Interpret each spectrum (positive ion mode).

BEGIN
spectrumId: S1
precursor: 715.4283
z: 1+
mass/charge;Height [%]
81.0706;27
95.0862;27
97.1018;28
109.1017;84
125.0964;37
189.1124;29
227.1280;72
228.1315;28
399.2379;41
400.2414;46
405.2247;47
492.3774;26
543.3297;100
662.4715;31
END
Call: Fragments with one fitting formula: 125.0964 C8H13O+, 109.1017 C8H13+, 97.1018 C7H13+, 95.0862 C7H11+, 81.0706 C6H9+. RT 10.5 min.

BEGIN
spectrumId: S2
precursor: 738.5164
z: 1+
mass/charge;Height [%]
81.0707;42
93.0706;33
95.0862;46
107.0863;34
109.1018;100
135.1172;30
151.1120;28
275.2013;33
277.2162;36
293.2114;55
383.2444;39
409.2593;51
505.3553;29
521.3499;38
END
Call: Fragments with one fitting formula: 151.1120 C10H15O+, 135.1172 C10H15+, 109.1018 C8H13+, 107.0863 C8H11+, 95.0862 C7H11+, 93.0706 C7H9+, 81.0707 C6H9+. RT 10.5 min.

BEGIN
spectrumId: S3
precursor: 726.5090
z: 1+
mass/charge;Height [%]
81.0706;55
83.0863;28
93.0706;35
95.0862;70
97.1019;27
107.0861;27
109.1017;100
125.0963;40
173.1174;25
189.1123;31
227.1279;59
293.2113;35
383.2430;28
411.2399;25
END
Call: Formula candidates: C40H73NO8P+ 0.55. The first would be C40H72NO8P as [M+H]+. Assuming C40H73NO8P+: fragment formulas: 293.2113 C18H29O3+, 227.1279 C12H19O4+, 189.1123 C9H17O4+, 173.1174 C9H17O3+, 125.0963 C8H13O+, 109.1017 C8H13+, 107.0861 C8H11+, 97.1019 C7H13+, 95.0862 C7H11+, 93.0706 C7H9+, 83.0863 C6H11+, 81.0706 C6H9+. RT 10.5 min.

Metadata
Species: Mus musculus
Mass spectrometer: Q Exactive
Run details: extract: methanol-water (4:1); health: healthy; material: feces; method: C18 reverse phase, positive ESI, Q Exactive
Dataset: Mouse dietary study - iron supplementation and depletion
Tags: Dietary study, iron, metals
Repository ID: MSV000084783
